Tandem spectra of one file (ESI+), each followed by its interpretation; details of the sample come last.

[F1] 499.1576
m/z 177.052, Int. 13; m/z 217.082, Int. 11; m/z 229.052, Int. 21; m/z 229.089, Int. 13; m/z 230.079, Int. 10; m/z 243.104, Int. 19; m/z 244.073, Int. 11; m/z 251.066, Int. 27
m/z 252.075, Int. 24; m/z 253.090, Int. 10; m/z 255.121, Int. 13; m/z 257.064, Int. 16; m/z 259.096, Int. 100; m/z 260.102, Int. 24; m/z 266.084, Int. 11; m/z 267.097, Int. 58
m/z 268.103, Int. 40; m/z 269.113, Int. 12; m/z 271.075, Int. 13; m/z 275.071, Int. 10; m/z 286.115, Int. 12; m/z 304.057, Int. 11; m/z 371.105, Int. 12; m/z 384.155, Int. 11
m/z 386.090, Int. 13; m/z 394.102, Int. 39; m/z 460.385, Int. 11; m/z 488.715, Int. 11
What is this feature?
Tentative composition C24H28NaO10+. A better scan would help confirm this. tR 3.0 min.

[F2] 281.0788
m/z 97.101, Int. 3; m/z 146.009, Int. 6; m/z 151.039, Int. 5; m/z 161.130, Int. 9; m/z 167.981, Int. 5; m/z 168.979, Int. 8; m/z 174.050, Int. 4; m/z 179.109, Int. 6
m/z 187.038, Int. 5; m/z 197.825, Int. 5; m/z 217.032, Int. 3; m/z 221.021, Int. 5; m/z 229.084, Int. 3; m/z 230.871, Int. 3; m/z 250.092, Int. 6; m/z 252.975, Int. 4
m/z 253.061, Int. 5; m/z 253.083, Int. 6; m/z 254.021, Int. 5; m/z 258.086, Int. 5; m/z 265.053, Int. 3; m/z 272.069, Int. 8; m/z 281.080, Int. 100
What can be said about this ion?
Tentative composition C15H14NaO4+. A better scan would help confirm this. tR 2.6 min.

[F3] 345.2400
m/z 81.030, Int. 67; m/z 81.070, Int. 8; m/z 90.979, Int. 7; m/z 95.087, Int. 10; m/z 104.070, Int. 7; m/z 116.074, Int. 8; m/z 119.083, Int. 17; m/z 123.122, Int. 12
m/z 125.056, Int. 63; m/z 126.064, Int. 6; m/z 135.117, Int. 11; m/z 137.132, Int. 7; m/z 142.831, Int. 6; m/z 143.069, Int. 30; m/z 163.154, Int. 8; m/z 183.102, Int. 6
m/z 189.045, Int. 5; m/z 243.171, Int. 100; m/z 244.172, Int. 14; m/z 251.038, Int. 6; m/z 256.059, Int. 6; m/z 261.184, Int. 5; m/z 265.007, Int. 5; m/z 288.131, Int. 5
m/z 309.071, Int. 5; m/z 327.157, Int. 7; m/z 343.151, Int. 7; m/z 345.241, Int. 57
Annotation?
Ion C20H34NaO3+, likely [M+Na]+ of C20H34O3; structure open. A better scan would help confirm this. Estimated probability 0.72. tR 3.1 min.
Peak assignments: m/z 81.030 C3H6NaO+ | m/z 81.070 C6H9+ | m/z 90.979 C3NaO2+ | m/z 135.117 C10H15+ | m/z 137.132 C10H17+ | m/z 143.069 C5H12NaO3+ | m/z 243.171 C15H24NaO+ | m/z 261.184 C17H25O2+ | m/z 345.241 C20H34NaO3+ precursor

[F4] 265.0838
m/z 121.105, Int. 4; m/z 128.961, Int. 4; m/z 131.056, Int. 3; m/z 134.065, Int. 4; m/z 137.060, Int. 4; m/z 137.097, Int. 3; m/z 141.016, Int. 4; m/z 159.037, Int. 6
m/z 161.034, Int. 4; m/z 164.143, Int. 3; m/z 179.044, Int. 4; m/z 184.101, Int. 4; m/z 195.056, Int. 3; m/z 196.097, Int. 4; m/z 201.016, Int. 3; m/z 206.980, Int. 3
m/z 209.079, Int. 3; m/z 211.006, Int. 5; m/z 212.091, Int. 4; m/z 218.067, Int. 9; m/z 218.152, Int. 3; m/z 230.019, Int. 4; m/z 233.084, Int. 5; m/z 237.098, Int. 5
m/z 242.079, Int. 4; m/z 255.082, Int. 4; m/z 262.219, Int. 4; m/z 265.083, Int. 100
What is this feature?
Composition C15H14NaO3+; not identified further. Another ion of the same compound would help confirm this. tR 2.6 min.

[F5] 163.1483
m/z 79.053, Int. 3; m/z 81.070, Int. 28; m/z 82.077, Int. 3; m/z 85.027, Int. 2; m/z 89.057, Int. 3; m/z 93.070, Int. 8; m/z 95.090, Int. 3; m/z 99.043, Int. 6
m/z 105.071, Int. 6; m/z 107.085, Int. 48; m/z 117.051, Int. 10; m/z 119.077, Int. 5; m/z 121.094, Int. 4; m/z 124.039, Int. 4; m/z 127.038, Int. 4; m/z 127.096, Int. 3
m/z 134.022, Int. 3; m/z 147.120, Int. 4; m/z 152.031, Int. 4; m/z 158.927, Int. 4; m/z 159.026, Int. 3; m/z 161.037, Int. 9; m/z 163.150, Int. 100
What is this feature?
Mass differences fit C4H8 to 107.085. Fragments with one fitting formula: 107.085 C8H11+, 93.070 C7H9+, 81.070 C6H9+. Tentative formulas, best first: C12H19+ (30% of fragment height). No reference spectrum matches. tR 2.6 min.

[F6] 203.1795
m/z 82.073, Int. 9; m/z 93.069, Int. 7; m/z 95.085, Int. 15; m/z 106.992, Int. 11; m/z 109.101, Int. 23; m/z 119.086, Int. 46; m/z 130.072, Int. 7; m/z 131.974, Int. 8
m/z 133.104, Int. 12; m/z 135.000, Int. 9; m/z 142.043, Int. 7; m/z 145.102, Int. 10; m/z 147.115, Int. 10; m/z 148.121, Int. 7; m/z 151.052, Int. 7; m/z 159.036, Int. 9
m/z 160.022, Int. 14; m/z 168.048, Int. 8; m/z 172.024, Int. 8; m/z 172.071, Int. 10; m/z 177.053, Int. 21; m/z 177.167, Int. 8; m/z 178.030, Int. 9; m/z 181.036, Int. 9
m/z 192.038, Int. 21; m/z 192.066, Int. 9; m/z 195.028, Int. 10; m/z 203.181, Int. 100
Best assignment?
Composition C15H23+; not identified further. tR 3.1 min.

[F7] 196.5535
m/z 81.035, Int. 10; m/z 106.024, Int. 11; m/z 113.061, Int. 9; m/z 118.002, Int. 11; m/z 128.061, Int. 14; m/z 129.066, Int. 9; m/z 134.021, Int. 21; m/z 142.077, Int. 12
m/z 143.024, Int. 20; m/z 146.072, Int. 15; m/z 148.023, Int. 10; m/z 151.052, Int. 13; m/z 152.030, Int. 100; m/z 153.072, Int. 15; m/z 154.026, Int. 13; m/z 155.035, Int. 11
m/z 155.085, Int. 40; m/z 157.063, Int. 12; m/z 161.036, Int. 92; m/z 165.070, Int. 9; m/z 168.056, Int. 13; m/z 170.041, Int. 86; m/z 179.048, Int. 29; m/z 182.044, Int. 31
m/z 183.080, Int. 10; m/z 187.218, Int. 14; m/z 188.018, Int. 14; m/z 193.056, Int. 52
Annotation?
No confident formula. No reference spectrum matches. tR 3.0 min.

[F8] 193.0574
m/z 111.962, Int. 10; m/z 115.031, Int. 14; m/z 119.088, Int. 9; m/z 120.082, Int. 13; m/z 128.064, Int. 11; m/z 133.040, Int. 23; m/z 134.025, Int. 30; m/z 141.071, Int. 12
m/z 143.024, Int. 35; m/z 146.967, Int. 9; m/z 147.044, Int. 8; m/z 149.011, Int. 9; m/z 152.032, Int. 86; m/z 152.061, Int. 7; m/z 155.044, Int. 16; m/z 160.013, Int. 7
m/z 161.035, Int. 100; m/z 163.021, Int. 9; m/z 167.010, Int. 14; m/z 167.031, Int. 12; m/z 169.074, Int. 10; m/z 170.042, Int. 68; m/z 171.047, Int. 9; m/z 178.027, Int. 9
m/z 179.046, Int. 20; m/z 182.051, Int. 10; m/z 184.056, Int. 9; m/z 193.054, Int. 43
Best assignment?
Reads as calcium adduct ion (CaC6H17O2S+). Estimated probability 0.60. tR 2.7 min.

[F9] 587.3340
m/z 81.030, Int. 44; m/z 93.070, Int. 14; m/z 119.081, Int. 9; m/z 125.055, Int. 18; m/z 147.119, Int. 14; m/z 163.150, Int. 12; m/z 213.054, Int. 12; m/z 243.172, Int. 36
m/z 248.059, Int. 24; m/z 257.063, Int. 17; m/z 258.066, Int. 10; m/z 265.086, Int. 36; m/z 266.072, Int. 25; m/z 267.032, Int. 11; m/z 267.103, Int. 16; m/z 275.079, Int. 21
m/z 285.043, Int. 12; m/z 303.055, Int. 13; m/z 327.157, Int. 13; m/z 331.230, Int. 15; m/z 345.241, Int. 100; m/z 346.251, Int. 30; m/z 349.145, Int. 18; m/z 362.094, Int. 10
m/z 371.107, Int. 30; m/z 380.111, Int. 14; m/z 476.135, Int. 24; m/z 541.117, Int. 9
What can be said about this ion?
Ion C35H48NaO6+, likely [M+Na]+ of C35H48O6; structure open. Estimated probability 0.83. tR 2.9 min.
Peak assignments: m/z 93.070 C7H9+ | m/z 213.054 C13H9O3+ | m/z 243.172 C15H24NaO+ | m/z 265.086 C17H13O3+ | m/z 346.251 C22H34O3+•

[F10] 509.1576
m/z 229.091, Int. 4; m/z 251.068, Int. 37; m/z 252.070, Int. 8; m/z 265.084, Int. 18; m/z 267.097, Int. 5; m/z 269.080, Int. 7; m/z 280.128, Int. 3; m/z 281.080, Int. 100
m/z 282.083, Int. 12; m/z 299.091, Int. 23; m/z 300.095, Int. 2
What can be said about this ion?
Tentative composition C26H30KO8+. Another ion of the same compound would help confirm this. Estimated probability 0.58. tR 2.6 min.
Peak assignments: m/z 229.091 C7H17O8+ | m/z 251.068 C11H16KO4+ | m/z 265.084 C12H18KO4+ | m/z 269.080 C16H13O4+ | m/z 299.091 C17H15O5+

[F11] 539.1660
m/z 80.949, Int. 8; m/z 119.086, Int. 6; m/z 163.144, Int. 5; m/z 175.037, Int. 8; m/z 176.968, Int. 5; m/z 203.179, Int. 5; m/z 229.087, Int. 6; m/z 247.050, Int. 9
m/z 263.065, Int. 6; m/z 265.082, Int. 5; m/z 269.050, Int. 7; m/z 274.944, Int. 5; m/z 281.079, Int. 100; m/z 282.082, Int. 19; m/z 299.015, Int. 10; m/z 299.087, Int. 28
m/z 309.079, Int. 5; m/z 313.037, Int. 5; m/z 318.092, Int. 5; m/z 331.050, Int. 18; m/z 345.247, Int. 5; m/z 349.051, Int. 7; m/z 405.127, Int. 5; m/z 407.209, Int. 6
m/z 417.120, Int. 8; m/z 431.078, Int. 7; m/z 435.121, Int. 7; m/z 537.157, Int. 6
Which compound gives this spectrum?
Composition C30H28NaO8+; not identified further. A better scan would help confirm this. Estimated probability 0.92. tR 2.8 min.
Peak assignments: m/z 119.086 C9H11+ | m/z 175.037 C8H8NaO3+ | m/z 229.087 C14H13O3+ | m/z 265.082 C15H14NaO3+ | m/z 299.015 C13H8NaO7+ | m/z 299.087 C15H16NaO5+

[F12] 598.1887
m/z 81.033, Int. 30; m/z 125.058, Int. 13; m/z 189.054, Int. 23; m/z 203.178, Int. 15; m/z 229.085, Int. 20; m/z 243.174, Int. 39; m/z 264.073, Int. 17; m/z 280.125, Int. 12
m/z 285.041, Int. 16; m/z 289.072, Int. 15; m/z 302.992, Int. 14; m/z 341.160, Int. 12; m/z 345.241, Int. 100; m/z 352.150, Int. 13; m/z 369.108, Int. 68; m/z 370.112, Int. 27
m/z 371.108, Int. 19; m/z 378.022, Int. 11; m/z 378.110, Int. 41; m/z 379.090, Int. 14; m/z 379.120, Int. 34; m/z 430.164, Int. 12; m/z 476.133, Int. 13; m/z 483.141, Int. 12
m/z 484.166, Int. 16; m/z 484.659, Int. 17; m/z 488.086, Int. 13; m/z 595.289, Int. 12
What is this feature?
Ion C28H33NNaO12+, likely [M+Na]+ of C28H33NO12; structure open. Another ion of the same compound would help confirm this. Estimated probability 0.77. tR 2.9 min.
Peak assignments: m/z 81.033 C5H5O+ | m/z 125.058 C5H10NaO2+ | m/z 189.054 C11H9O3+ | m/z 203.178 C15H23+ | m/z 229.085 C14H13O3+ | m/z 243.174 C17H23O+ | m/z 280.125 C22H16+• | m/z 341.160 C17H25O7+ | m/z 352.150 C19H23NNaO4+ | m/z 369.108 C22H18NaO4+ | m/z 371.108 C18H20NaO7+ | m/z 378.022 C17H9NNaO8+ | m/z 378.110 C22H18O6+• | m/z 379.090 C17H17NO9+• | m/z 379.120 C13H24NaO11+

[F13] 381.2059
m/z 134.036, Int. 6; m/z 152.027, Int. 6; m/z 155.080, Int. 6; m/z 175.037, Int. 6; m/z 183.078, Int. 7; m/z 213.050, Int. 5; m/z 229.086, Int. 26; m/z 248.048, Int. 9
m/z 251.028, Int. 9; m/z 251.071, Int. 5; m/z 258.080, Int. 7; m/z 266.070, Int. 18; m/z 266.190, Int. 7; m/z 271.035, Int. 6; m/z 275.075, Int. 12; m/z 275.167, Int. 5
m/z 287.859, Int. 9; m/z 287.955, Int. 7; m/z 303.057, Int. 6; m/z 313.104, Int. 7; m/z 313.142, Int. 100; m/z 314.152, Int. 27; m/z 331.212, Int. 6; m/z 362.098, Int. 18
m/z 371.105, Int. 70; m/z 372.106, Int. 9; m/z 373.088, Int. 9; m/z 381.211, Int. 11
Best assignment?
Tentative composition C24H29O4+. Estimated probability 0.56. tR 3.0 min.
Peak assignments: m/z 229.086 C14H13O3+ | m/z 251.071 C16H11O3+ | m/z 313.142 C19H21O4+ | m/z 314.152 C19H22O4+•

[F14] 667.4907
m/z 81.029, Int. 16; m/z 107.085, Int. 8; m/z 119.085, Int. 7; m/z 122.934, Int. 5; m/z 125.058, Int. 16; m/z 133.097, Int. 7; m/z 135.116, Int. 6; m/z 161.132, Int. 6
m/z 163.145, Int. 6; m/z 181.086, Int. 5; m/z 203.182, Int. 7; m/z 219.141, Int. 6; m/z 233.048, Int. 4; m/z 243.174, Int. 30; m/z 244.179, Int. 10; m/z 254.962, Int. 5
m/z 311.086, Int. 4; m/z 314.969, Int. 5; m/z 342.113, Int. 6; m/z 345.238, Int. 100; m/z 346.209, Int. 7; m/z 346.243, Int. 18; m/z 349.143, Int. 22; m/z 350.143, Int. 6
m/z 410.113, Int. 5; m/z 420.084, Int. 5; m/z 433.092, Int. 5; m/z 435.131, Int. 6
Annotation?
Fragments with one fitting formula: 161.132 C12H17+, 135.116 C10H15+, 133.097 C5H13N2O2+, 119.085 C9H11+, 107.085 C8H11+. No confident formula. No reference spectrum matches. tR 2.7 min.

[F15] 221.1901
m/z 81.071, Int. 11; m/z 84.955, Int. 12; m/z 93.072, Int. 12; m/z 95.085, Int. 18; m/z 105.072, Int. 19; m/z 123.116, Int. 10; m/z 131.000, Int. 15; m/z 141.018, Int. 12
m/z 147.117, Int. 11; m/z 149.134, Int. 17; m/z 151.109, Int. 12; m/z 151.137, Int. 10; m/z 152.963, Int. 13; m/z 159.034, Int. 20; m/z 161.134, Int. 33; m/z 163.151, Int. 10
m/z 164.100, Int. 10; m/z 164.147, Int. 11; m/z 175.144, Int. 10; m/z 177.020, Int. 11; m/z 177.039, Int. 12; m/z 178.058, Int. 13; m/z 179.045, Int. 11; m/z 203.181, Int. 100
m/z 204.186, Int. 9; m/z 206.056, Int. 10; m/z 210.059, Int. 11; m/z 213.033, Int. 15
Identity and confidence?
Composition C15H25O+; not identified further. tR 2.7 min.

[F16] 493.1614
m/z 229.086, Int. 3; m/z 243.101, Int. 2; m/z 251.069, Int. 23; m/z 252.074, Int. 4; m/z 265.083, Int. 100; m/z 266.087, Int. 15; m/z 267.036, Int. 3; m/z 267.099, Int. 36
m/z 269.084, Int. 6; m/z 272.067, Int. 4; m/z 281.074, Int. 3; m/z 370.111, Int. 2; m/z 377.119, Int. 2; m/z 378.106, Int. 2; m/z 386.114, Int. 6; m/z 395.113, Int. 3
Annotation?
Ion C29H26NaO6+, likely [M+Na]+ of C29H26O6; structure open. Estimated probability 0.79. tR 2.7 min.
Peak assignments: m/z 251.069 C14H12NaO3+ | m/z 265.083 C15H14NaO3+ | m/z 267.099 C15H16NaO3+

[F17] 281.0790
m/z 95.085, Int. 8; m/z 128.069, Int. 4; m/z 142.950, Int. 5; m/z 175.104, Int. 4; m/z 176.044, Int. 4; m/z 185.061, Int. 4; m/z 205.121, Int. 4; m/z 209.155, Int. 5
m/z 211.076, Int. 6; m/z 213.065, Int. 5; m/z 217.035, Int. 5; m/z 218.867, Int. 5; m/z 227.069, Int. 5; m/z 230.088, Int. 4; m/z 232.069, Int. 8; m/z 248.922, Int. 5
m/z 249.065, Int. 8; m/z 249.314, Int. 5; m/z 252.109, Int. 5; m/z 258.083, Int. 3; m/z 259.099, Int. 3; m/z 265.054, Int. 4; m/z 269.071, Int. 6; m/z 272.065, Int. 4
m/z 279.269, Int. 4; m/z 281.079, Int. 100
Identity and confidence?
Tentative composition C15H14NaO4+. A better scan would help confirm this. tR 3.1 min.

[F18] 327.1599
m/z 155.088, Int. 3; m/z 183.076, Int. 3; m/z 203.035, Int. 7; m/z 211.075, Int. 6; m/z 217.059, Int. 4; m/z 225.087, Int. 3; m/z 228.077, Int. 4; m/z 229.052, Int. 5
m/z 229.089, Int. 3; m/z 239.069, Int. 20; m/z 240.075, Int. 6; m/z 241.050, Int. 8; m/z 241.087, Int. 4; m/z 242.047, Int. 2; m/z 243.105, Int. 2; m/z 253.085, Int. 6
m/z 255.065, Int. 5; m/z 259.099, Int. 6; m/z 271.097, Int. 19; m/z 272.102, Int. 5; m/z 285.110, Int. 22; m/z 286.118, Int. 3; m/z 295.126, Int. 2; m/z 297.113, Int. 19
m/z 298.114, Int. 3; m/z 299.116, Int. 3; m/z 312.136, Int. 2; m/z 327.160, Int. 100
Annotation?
Ion C20H23O4+, likely [M+H]+ of C20H22O4; structure open. Estimated probability 0.96. tR 3.1 min.
Chance of each structure for C20H22O4 [M+H]+: Dentatin, C=CC(C)(C)c1c2c(c(OC)c3ccc(=O)oc13)C=CC(C)(C)O2 0.29 | C=CC(C)(C)c1c(OC)c2c(c3ccc(=O)oc13)OC(C)(C)C=C2 0.17 | not listed 0.54
Peak assignments: m/z 203.035 C11H7O4+ | m/z 211.075 C14H11O2+ | m/z 228.077 C14H12O3+• | m/z 239.069 C15H11O3+ | m/z 241.050 C14H9O4+ | m/z 253.085 C16H13O3+ | m/z 255.065 C15H11O4+ | m/z 271.097 C16H15O4+ | m/z 297.113 C18H17O4+ | m/z 327.160 C20H23O4+ precursor

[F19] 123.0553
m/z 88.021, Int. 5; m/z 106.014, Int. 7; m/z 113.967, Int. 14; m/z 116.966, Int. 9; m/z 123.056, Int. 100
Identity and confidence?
Tentative composition C6H7N2O+. tR 2.6 min.

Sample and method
Acquired on: maXis 4G
Study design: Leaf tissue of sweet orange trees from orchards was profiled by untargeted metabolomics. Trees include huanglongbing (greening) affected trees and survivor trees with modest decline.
Run type: blank
Method: maXis 4G LC-MS
Study: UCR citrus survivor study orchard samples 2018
